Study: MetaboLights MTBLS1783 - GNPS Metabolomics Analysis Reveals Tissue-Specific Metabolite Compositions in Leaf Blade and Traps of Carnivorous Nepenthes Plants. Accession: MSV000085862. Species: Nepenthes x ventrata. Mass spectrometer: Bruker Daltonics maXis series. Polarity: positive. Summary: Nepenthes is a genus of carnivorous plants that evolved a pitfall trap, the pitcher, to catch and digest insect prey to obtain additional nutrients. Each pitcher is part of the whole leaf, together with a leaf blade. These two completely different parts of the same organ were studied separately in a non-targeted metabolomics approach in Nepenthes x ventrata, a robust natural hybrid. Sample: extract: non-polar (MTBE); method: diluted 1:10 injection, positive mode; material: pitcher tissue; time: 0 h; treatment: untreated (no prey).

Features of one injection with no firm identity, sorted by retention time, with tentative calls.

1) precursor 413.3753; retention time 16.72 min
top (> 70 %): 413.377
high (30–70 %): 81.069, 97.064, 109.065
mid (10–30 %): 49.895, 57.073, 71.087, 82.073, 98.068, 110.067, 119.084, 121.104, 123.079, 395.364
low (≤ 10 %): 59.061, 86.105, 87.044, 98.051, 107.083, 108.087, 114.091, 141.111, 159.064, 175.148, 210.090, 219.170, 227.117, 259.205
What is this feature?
Assigned ions: 109.065 C7H9O+, 97.064 C6H9O+, 81.069 C6H9+. The ion is C29H49O+.

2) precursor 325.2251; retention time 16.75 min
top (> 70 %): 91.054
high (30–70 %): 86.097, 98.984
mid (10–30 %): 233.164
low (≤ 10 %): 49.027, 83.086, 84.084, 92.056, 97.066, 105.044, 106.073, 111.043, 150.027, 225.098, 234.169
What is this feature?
[M]+ of C21H29N2O, probably Denatonium, CC[N+](CC)(CC(=O)Nc1c(C)cccc1C)Cc1ccccc1. Likely class: Carboxylic acids and derivatives. This scan alone may not settle the call. Estimated probability 0.84.
Structure candidates for C21H29N2O [M]+, most likely first: Denatonium, CC[N+](CC)(CC(=O)Nc1c(C)cccc1C)Cc1ccccc1 (0.84) | none of these (0.16)

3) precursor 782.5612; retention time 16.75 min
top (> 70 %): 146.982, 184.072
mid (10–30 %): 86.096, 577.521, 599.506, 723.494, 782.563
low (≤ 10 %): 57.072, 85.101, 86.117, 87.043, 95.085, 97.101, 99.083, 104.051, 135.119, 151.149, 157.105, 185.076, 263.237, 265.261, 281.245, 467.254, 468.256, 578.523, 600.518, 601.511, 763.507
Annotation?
Peaks explained: 723.494 C39H73NaO8P+, 146.982 C2H5NaO4P+, 86.096 C5H12N+. Best ion formula, uncertain: C42H82NNaO8P+. Likely class: Glycerophospholipids. Estimated probability 0.79.

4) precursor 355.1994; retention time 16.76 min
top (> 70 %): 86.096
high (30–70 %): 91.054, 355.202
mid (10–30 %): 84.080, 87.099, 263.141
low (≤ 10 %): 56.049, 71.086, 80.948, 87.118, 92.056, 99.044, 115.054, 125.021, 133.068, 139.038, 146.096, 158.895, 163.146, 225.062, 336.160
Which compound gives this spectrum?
The ion is C21H27N2O3+. This scan alone may not settle the call. Estimated probability 0.93.

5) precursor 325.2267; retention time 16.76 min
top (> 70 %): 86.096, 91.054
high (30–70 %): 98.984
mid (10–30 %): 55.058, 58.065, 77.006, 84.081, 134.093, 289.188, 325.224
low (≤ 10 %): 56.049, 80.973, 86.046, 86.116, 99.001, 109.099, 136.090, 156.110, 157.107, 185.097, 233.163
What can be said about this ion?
The ion is C21H29N2O+. This scan alone may not settle the call. Estimated probability 0.90.

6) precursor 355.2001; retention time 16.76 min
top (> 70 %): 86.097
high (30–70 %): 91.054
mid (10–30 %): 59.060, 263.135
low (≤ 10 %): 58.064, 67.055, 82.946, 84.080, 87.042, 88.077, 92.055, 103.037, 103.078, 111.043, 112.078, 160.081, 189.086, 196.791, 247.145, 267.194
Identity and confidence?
The ion is C21H27N2O3+. This scan alone may not settle the call. Estimated probability 0.93.

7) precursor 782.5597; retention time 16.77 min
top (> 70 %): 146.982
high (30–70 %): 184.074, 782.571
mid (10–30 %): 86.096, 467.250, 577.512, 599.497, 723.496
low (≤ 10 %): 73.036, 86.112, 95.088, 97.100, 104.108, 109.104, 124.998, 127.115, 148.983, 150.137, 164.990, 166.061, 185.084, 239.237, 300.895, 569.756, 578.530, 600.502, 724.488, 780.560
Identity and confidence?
A weak lead: PC 34:1, C42H82NO8P, [M+Na]+. This scan alone may not settle the call. Estimated probability 0.67.

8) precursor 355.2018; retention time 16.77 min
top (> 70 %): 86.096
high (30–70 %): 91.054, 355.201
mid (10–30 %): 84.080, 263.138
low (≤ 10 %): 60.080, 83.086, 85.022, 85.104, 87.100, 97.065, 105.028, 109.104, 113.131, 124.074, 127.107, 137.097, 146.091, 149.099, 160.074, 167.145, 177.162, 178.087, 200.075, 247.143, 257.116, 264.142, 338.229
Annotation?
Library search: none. No confident formula. Small ions: 91.054 C7H7+, 86.096 C5H12N+, 84.080 C5H10N+. Often a marker: 91.054 (benzyl or tropylium), 86.096 (leucine or isoleucine immonium), 84.080 (lysine or pipecolate immonium); isomers are possible.
